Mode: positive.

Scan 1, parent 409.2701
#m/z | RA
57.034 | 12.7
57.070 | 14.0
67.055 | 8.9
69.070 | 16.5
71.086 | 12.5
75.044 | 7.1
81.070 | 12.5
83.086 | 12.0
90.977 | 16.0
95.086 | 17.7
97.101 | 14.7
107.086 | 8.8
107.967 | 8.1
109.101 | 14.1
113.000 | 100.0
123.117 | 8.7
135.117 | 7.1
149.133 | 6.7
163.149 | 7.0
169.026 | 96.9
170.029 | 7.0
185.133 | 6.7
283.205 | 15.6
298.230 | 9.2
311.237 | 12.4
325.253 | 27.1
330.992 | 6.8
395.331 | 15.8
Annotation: Likely formula C20H41O6P ([M+H]+, ion C20H42O6P+). It comes off at 8.3 min.
Peaks:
  57.034 = C3H5O+
  57.070 = C4H9+
  67.055 = C5H7+
  69.070 = C5H9+
  71.086 = C5H11+
  75.044 = C3H7O2+
  81.070 = C6H9+
  83.086 = C6H11+
  95.086 = C7H11+
  97.101 = C7H13+
  107.086 = C8H11+
  109.101 = C8H13+
  113.000 = CH6O4P+
  123.117 = C9H15+
  135.117 = C10H15+
  149.133 = C11H17+
  163.149 = C12H19+
  169.026 = C4H10O5P+
  185.133 = C14H17+
Possible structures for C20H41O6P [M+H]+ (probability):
  CCCCCCCCCCCCCCCC1OCC(COP(=O)(O)OC)O1 (in silico), p=0.19
  other, p=0.81

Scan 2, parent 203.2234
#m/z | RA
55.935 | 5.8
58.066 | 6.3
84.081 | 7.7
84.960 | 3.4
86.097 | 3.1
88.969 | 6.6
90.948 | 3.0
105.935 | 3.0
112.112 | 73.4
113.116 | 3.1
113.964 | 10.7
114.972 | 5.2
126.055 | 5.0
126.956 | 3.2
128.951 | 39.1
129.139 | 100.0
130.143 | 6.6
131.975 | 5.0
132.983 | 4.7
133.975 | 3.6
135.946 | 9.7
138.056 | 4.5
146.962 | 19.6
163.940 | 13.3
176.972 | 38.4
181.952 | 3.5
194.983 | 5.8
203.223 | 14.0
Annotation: [M+H]+ of C10H26N4; probably Spermine, NCCCNCCCCNCCCN or a near isomer. Some main peaks are unassigned, so the spectrum may be mixed. It comes off at 8.6 min.

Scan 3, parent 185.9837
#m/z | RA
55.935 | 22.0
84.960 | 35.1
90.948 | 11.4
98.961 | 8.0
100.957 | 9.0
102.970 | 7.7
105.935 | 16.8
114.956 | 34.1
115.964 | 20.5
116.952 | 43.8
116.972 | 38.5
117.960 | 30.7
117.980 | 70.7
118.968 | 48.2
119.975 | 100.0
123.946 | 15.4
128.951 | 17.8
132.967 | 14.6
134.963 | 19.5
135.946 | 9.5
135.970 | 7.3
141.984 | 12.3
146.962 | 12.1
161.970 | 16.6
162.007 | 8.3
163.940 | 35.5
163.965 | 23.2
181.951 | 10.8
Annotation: Reads as inorganic or metal-containing ion. It comes off at 8.4 min.

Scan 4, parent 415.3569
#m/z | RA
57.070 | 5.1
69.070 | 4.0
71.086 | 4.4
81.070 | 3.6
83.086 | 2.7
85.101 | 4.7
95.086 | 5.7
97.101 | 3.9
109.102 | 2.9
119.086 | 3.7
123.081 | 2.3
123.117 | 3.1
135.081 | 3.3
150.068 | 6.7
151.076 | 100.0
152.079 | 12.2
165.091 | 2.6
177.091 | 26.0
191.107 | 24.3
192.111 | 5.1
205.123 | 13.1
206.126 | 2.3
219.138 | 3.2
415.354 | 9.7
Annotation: Tentative composition C28H47O2+. It comes off at 8.0 min.
Peaks:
  57.070 = C4H9+
  71.086 = C5H11+
  85.101 = C6H13+
  95.086 = C7H11+
  151.076 = C9H11O2+
  177.091 = C11H13O2+
  191.107 = C12H15O2+
  205.123 = C13H17O2+
  415.354 = C28H47O2+ precursor
Possible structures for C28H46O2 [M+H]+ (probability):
  dehydro-gamma-tocopherol, Cc1c(O)cc2c(c1C)OC(C)(CCCC(C)CCCC(C)CCCC(C)C)C=C2, p=0.08
  CC(=CCCC(C)CCCC1(C)CCc2c(C)c(O)cc(C)c2O1)CCCC(C)C, p=0.06
  other, p=0.86

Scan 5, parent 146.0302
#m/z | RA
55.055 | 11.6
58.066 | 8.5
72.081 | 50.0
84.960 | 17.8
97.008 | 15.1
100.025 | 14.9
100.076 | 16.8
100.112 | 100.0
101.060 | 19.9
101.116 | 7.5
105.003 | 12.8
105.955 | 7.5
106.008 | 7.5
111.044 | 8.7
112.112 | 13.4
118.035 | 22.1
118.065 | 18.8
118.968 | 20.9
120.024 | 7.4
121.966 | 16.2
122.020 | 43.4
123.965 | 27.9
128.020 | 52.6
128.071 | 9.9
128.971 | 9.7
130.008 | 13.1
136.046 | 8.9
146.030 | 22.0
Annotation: Neutral losses: H2O to 128.020, CO to 118.035, CH2O2 to 100.025. No formula scored well. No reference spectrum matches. It comes off at 9.2 min.

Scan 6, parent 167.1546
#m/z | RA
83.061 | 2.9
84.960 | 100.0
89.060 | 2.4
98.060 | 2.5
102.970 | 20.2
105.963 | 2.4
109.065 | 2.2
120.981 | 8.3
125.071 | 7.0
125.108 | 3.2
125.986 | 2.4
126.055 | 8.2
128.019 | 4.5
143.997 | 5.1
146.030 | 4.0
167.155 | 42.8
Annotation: Tentative composition C10H19N2+. The call may need more than this one scan. Some main peaks are unassigned, so the spectrum may be mixed. It comes off at 9.8 min.

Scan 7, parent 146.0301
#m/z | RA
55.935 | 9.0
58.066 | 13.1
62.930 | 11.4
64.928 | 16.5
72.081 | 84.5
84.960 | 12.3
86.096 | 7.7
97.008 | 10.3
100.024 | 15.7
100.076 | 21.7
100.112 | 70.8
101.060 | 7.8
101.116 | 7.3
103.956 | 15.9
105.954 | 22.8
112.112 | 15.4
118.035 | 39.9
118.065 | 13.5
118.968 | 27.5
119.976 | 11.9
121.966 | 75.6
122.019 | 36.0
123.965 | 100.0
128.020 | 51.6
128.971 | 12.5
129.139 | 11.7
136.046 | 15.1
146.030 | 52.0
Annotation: Neutral losses: H2O to 128.020, CO to 118.035, CH2O2 to 100.024. No formula scored well. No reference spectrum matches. It comes off at 8.8 min.

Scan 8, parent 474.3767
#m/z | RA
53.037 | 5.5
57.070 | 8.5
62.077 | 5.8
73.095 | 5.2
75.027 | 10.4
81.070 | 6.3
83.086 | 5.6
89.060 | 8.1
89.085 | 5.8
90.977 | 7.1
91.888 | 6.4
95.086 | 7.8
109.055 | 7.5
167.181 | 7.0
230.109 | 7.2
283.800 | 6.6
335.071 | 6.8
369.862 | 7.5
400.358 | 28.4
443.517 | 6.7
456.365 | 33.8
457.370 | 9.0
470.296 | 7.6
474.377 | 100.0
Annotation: Small ions: 95.086 C7H11+, 89.060 C4H9O2+, 83.086 C6H11+, 81.070 C6H9+, 57.070 C4H9+. Commonly read as 89.060 (polyethylene glycol unit), though other structures fit. No formula scored well. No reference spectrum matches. It comes off at 8.3 min.

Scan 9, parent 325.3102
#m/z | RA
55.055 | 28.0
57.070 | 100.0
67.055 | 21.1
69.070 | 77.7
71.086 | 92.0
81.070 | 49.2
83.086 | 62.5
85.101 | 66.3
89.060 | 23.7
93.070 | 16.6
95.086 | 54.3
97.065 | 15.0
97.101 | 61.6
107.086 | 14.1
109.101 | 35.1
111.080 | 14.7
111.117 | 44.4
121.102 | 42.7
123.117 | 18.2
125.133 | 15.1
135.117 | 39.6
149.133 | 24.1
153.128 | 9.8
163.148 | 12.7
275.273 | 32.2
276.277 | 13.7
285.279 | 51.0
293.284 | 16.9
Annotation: Probably FA 21:1, C21H40O2, as [M+H]+. It comes off at 8.0 min.
Peaks:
  55.055 = C4H7+
  57.070 = C4H9+
  67.055 = C5H7+
  69.070 = C5H9+
  71.086 = C5H11+
  81.070 = C6H9+
  83.086 = C6H11+
  85.101 = C6H13+
  93.070 = C7H9+
  95.086 = C7H11+
  97.065 = C6H9O+
  97.101 = C7H13+
  107.086 = C8H11+
  109.101 = C8H13+
  111.080 = C7H11O+
  111.117 = C8H15+
  121.102 = C9H13+
  123.117 = C9H15+
  125.133 = C9H17+
  135.117 = C10H15+
  149.133 = C11H17+
  153.128 = C10H17O+
  163.148 = C12H19+
  275.273 = C20H35+
  285.279 = C18H37O2+
  293.284 = C20H37O+

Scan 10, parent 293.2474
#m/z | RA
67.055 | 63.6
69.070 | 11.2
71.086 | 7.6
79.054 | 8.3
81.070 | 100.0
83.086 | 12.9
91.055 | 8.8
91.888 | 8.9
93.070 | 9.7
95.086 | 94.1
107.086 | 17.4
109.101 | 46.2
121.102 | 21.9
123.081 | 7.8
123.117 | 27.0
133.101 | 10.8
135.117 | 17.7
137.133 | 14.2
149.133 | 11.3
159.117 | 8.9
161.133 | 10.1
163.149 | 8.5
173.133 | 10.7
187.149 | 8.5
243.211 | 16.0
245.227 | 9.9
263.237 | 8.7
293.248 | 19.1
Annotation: A weak lead: FA 18:3 methyl ester, C19H32O2, [M+H]+. It comes off at 8.2 min.
Peaks:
  67.055 = C5H7+
  69.070 = C5H9+
  71.086 = C5H11+
  79.054 = C6H7+
  81.070 = C6H9+
  83.086 = C6H11+
  91.055 = C7H7+
  93.070 = C7H9+
  95.086 = C7H11+
  107.086 = C8H11+
  109.101 = C8H13+
  121.102 = C9H13+
  123.081 = C8H11O+
  123.117 = C9H15+
  133.101 = C10H13+
  135.117 = C10H15+
  137.133 = C10H17+
  149.133 = C11H17+
  159.117 = C12H15+
  161.133 = C12H17+
  163.149 = C12H19+
  243.211 = C18H27+
  245.227 = C18H29+
  263.237 = C18H31O+
  293.248 = C19H33O2+ precursor

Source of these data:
Species: Homo sapiens
Mass spectrometer: Q Exactive
Preparation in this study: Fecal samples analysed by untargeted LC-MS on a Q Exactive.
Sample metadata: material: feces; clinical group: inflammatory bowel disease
Title: IBD Stool Samples Metabolomics
